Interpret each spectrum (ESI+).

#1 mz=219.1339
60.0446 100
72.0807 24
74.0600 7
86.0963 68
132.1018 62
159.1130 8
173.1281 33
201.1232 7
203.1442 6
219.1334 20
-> Likely formula C9H18N2O4 ([M+H]+, ion C9H19N2O4+). Likely class: Carboxylic acids and derivatives. Confidence 0.98. Observed at 150 s.
Peak assignments: 219.1334 precursor; 201.1232 C9H17N2O3+ (loss of H2O); 173.1281 C8H17N2O2+ (loss of CH2O2); 159.1130 C7H15N2O2+ (loss of C2H4O2); 132.1018 C6H14NO2+ (loss of C3H5NO2); 86.0963 C5H12N+ (loss of C4H7NO4); 74.0600 C3H8NO+ (loss of C6H11NO3); 72.0807 C4H10N+ (loss of C5H9NO4); 60.0446 C2H6NO+ (loss of C7H13NO3)
Ranked candidates for C9H18N2O4 [M+H]+: Serylleucine, CC(C)CC(NC(=O)C(N)CO)C(=O)O, p=0.30; Ser-Ile, CCC(C)C(NC(=O)C(N)CO)C(=O)O, p=0.13; not listed, p=0.57

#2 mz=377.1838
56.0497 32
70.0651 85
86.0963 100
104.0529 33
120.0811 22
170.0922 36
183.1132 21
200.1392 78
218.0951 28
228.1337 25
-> Formula candidates: C15H29N4O5S+ (score 0.29, explains 91%). Fragments with one fitting formula: 170.0922 C7H12N3O2+, 120.0811 C8H10N+, 86.0963 C5H12N+, 70.0651 C4H8N+, 56.0497 C3H6N+. Possible markers: 120.0811 (phenylalanine immonium), 86.0963 (leucine or isoleucine immonium), 70.0651 (proline immonium). Observed at 219 s.

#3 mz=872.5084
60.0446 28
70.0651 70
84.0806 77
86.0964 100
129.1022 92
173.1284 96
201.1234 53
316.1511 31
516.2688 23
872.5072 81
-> Fragments with one fitting formula: 173.1284 C8H17N2O2+, 129.1022 C6H13N2O+, 86.0964 C5H12N+, 84.0806 C5H10N+, 70.0651 C4H8N+, 60.0446 C2H6NO+. Possible markers: 86.0964 (leucine or isoleucine immonium), 84.0806 (lysine or pipecolate immonium), 70.0651 (proline immonium). Observed at 243 s.

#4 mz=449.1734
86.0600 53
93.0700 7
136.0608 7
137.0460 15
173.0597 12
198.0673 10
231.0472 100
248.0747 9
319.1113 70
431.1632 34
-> Ion formula probably C22H29N2O6S+. Confidence 0.65. Observed at 316 s.
Peak assignments: 431.1632 C22H27N2O5S+ (loss of H2O); 319.1113 C16H19N2O3S+ (loss of C6H10O3); 248.0747 C13H14NO2S+; 231.0472 C13H11O2S+; 173.0597 C11H9O2+; 136.0608 C4H10NO4+; 93.0700 C7H9+; 86.0600 C4H8NO+
Ranked candidates for C22H28N2O6S [M+H]+: CC1=C(SCCNC(=O)CCNC(=O)C(O)C(C)(C)CO)C(=O)c2ccccc2C1=O (in silico), p=0.15; not listed, p=0.85

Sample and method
Organism or sample type: Mus musculus
MS platform: Q Exactive
Preparation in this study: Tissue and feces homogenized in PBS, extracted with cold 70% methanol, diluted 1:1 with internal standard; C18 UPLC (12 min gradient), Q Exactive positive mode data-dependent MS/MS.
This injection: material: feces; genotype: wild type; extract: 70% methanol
Title: BAAT knockout mouse metabolome
